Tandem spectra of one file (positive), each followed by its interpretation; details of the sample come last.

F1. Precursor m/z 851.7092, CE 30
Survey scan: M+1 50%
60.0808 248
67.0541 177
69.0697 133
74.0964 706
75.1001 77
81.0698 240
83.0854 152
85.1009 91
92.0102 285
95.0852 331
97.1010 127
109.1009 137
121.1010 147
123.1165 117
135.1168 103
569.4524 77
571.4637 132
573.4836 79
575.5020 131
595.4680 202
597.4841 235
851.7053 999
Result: Best ion formula, uncertain: C53H96NaO6+. A better scan would help confirm this. (p = 0.76). Retention 25.0 min.

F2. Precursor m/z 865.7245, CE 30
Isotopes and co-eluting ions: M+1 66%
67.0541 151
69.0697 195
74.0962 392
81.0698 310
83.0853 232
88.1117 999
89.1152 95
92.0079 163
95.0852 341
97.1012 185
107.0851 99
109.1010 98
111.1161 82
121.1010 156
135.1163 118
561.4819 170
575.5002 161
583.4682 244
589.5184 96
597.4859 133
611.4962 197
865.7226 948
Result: Best ion formula, uncertain: C54H98NaO6+. A better scan would help confirm this. (p = 0.78). Retention 25.0 min.

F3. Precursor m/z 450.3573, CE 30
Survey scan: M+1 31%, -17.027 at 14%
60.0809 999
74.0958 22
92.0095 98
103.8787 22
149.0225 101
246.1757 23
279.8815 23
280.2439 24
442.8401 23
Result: The ion is C27H48NO4+. A better scan would help confirm this. (p = 0.95). Retention 25.1 min.

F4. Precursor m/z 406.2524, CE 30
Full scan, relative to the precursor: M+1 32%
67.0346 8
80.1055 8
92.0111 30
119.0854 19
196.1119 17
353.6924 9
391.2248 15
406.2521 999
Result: The ion is C30H32N+. A better scan would help confirm this. Retention 25.1 min.

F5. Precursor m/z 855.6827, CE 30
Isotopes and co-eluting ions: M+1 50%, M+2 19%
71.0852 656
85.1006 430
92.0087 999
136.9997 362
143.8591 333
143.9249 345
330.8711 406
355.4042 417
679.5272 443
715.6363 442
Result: The ion is C52H96KO6+. Another ion of the same compound would help confirm this. Much of the strong signal is not assigned to this ion. Retention 25.1 min.

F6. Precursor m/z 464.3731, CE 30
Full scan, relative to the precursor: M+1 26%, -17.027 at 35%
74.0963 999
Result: Best ion formula, uncertain: C28H50NO4+. (p = 0.78). Retention 25.1 min.

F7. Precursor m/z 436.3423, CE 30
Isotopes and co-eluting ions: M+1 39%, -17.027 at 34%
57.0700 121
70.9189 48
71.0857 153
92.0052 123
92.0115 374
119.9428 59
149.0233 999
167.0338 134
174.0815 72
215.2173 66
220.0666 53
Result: Low-mass fragments fit 71.0857 C5H11+, 57.0700 C4H9+. Retention 25.1 min.

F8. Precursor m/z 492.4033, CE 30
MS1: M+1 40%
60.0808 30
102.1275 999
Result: Best ion formula, uncertain: C30H54NO4+. (p = 0.81). Retention 25.1 min.

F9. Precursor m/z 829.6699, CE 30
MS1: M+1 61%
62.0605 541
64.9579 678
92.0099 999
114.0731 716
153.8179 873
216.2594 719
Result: Best ion formula, uncertain: C50H94KO6+. Another ion of the same compound would help confirm this. Much of the strong signal is not assigned to this ion. Retention 25.1 min.

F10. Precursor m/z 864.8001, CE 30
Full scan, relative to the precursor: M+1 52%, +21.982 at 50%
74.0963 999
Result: Best ion formula, uncertain: C54H106NO6+. (p = 0.81). Retention 25.2 min.

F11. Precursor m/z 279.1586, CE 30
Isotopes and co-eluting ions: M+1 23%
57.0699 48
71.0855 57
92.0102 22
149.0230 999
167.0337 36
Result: Tentatively MEHP, CCCCC(CC)COC(=O)c1ccccc1C(=O)O (C16H22O4, [M+H]+). Likely class: Benzene and substituted derivatives. (p = 0.66). Retention 25.2 min.
Ranked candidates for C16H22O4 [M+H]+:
- 0.66 MEHP, CCCCC(CC)COC(=O)c1ccccc1C(=O)O
- 0.04 Octyl hydrogen phthalate, CCCCCCCCOC(=O)c1ccccc1C(=O)O
- 0.30 not listed

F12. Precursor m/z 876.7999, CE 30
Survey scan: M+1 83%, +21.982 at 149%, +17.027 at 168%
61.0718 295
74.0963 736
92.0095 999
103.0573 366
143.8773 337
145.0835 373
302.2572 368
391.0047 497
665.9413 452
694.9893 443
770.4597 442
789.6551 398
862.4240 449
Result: Best ion formula, uncertain: C55H106NO6+. Much of the strong signal is not assigned to this ion. Retention 25.2 min.

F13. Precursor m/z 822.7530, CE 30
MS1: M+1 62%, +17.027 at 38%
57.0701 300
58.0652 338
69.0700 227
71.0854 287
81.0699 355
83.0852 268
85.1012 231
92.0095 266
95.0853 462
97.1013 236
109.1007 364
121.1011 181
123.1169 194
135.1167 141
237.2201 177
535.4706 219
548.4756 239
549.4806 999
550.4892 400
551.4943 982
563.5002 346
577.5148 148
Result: The ion is C51H100NO6+. Likely class: Glycerolipids. (p = 0.94). Retention 25.2 min.

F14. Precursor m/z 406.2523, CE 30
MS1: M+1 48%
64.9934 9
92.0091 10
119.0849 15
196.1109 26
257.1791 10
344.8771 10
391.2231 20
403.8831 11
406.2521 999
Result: The ion is C30H32N+. A better scan would help confirm this. Retention 25.2 min.

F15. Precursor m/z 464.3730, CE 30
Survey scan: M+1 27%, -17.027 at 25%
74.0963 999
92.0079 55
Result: Best ion formula, uncertain: C28H50NO4+. (p = 0.78). Retention 25.2 min.

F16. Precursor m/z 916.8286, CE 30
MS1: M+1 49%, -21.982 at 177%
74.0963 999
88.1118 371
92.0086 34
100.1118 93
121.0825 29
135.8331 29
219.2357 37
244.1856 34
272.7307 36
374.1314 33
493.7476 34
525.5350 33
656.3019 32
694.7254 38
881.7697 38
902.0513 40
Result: Best ion formula, uncertain: C58H110NO6+. A better scan would help confirm this. (p = 0.83). Retention 25.2 min.

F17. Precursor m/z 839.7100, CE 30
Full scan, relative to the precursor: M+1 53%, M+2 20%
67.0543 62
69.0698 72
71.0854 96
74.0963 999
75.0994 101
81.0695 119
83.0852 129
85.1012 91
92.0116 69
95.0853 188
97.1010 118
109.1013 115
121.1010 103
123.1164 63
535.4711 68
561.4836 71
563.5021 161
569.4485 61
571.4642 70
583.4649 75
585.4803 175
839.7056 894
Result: The ion is C52H96NaO6+. Retention 25.2 min.

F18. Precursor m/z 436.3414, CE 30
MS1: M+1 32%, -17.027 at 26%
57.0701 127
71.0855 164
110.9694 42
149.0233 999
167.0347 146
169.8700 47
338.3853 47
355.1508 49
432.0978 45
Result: C26H46NO4+; most likely C26H42O4 as [M+NH4]+. No structure assigned. Likely class: Benzene and substituted derivatives. (p = 0.91). Retention 25.2 min.
Ranked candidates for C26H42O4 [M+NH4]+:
- 0.11 Dinonyl phthalate, CCCCCCCCCOC(=O)c1ccccc1C(=O)OCCCCCCCCC
- 0.05 Octyl decyl phthalate, CCCCCCCCCCOC(=O)c1ccccc1C(=O)OCCCCCCCC
- 0.04 1-O-heptyl 2-O-undecyl benzene-1,2-dicarboxylate, CCCCCCCCCCCOC(=O)c1ccccc1C(=O)OCCCCCCC
- 0.03 bis(2-ethylheptyl) benzene-1,2-dicarboxylate, CCCCCC(CC)COC(=O)c1ccccc1C(=O)OCC(CC)CCCCC
- 0.77 not listed

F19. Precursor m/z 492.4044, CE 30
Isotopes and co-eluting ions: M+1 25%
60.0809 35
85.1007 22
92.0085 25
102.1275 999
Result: Best ion formula, uncertain: C30H54NO4+. (p = 0.81). Retention 25.3 min.

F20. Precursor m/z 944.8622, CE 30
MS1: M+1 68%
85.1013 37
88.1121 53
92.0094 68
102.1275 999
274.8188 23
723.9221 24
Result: Best ion formula, uncertain: C60H114NO6+. A better scan would help confirm this. (p = 0.82). Retention 25.3 min.

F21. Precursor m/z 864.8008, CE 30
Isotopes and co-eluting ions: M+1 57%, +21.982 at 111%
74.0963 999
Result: Best ion formula, uncertain: C54H106NO6+. A better scan would help confirm this. (p = 0.79). Retention 25.3 min.

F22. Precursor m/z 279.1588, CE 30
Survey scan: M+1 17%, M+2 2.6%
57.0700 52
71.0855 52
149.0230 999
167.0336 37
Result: Tentatively MEHP, CCCCC(CC)COC(=O)c1ccccc1C(=O)O (C16H22O4, [M+H]+). Likely class: Benzene and substituted derivatives. (p = 0.66). Retention 25.3 min.
Ranked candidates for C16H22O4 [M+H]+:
- 0.66 MEHP, CCCCC(CC)COC(=O)c1ccccc1C(=O)O
- 0.04 Octyl hydrogen phthalate, CCCCCCCCOC(=O)c1ccccc1C(=O)O
- 0.30 not listed

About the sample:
Source: Mus musculus
Acquired on: Thermo Q Exactive Orbitrap
Time: 96 h
Treatment: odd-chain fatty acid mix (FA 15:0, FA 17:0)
Genotype: wild type
Material: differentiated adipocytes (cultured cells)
Dose: 100 uM
Strain: 3T3-L1
Data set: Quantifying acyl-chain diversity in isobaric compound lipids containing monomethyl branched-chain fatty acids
